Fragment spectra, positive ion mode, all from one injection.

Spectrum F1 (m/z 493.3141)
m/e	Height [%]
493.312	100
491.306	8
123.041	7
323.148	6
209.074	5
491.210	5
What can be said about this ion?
Tentative composition C26H46NaO7+. A better scan would help confirm this. Observed at 704 s.

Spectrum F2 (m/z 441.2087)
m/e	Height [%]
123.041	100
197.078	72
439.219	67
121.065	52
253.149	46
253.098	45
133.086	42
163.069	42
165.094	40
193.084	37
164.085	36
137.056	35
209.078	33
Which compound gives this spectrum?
Ion C20H34NaO9+, likely [M+Na]+ of C20H34O9; structure open. A better scan would help confirm this. Observed at 676 s.
Peak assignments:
209.078 C9H14NaO4+
197.078 C8H14NaO4+
137.056 C6H10NaO2+
133.086 C6H13O3+
123.041 C5H8NaO2+
121.065 C8H9O+

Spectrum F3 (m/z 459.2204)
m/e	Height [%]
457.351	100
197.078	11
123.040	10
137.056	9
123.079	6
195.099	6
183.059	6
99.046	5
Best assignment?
Likely magnesium adduct ion: MgC16H38N3O8Cl+. A better scan would help confirm this. Observed at 664 s.

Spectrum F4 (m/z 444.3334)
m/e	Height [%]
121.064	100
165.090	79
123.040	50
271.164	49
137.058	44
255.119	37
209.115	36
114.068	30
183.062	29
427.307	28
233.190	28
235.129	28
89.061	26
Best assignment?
Ion formula C24H46NO6+; adduct and structure open. A better scan would help confirm this. Observed at 634 s.

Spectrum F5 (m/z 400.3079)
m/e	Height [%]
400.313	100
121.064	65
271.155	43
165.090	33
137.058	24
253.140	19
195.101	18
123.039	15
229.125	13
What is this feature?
Tentative composition C22H42NO5+. A better scan would help confirm this. Observed at 665 s.
Ranked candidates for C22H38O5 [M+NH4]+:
Triton X-45(n=4), CC(C)(C)CC(C)(C)c1ccc(OCCOCCOCCOCCO)cc1 (26%)
other (74%)
Peak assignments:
195.101 C11H15O3+
165.090 C10H13O2+
121.064 C8H9O+

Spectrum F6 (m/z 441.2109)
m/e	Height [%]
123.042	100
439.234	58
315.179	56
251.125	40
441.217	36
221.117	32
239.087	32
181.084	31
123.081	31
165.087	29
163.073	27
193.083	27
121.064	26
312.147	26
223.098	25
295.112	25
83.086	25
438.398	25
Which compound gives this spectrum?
Fragments with one fitting formula: 123.081 C8H11O+, 83.086 C6H11+. Observed at 657 s.

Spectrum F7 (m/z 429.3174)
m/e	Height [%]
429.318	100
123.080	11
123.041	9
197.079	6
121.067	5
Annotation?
Tentative composition C24H45O6+. A better scan would help confirm this. Observed at 613 s.
Peak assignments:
429.318 C24H45O6+ precursor
197.079 C10H13O4+
123.080 C8H11O+

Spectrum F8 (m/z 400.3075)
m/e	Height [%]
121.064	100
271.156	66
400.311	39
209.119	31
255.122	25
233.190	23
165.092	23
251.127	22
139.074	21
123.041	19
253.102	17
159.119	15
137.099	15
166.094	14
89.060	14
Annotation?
Tentative composition C22H42NO5+. A better scan would help confirm this. Observed at 633 s.

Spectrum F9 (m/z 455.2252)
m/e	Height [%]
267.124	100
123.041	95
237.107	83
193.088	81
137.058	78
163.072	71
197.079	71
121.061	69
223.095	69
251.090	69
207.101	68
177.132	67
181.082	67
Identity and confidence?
Tentative composition C23H31N6O2S+. A better scan would help confirm this. Observed at 663 s.
Peak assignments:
267.124 C15H15N4O+
251.090 C14H11N4O+
237.107 C9H13N6O2+
181.082 C6H9N6O+
163.072 C6H7N6+
137.058 C8H9O2+

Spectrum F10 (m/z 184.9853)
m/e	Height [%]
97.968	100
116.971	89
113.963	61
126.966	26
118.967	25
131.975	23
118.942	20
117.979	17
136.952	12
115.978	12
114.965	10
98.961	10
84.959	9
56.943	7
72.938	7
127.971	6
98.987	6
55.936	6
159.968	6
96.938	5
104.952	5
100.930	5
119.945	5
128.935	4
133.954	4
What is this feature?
Likely inorganic or metal-containing ion. Observed at 735 s.

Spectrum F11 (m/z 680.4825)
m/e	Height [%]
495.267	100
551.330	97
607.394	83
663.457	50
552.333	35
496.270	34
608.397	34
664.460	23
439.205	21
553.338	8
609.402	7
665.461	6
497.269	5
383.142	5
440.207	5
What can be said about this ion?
Likely Tris(2,4-di-tert-butylphenyl)phosphate, CC(C)(C)c1ccc(OP(=O)(Oc2ccc(C(C)(C)C)cc2C(C)(C)C)Oc2ccc(C(C)(C)C)cc2C(C)(C)C)c(C(C)(C)C)c1 (C42H63O4P, [M+NH4]+). Class: Organic phosphoric acids and derivatives. Observed at 656 s.
Ranked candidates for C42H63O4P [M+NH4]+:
Tris(2,4-di-tert-butylphenyl)phosphate, CC(C)(C)c1ccc(OP(=O)(Oc2ccc(C(C)(C)C)cc2C(C)(C)C)Oc2ccc(C(C)(C)C)cc2C(C)(C)C)c(C(C)(C)C)c1 (80%)
other (20%)
Peak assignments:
551.330 C34H48O4P+
495.267 C30H40O4P+
439.205 C26H32O4P+
383.142 C22H24O4P+

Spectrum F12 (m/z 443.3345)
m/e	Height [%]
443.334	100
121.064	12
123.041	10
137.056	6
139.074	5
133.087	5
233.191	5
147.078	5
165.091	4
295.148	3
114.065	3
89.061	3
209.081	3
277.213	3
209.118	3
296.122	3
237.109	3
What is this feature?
Fragments with one fitting formula: 114.065 C4H8N3O+, 89.061 C4H9O2+. Often a marker: 89.061 (polyethylene glycol unit); isomers are possible. Observed at 639 s.

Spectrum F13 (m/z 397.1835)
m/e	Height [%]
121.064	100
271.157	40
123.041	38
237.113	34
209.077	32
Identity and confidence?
Tentative composition C18H30NaO8+. A better scan would help confirm this. Observed at 686 s.
Ranked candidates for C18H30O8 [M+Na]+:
tetraethyl hexane-1,1,6,6-tetracarboxylate, CCOC(=O)C(CCCCC(C(=O)OCC)C(=O)OCC)C(=O)OCC (23%)
other (77%)
Peak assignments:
237.113 C13H17O4+
209.077 C9H14NaO4+
123.041 C5H8NaO2+
121.064 C8H9O+

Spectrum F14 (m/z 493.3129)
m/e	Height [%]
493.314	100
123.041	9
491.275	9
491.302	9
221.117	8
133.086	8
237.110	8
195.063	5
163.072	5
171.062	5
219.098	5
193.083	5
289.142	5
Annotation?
Tentative composition C26H46NaO7+. A better scan would help confirm this. Observed at 709 s.
Peak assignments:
493.314 C26H46NaO7+ precursor
289.142 C15H22NaO4+
221.117 C13H17O3+
219.098 C11H16NaO3+
195.063 C8H12NaO4+
193.083 C9H14NaO3+
171.062 C6H12NaO4+
163.072 C8H12NaO2+
123.041 C5H8NaO2+

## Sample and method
Species: Homo sapiens
Instrument: maXis
Run details: treatment: storage in fridge for 24 hours; material: urine
Title: Urine Storage Study 5.16.22
Tags: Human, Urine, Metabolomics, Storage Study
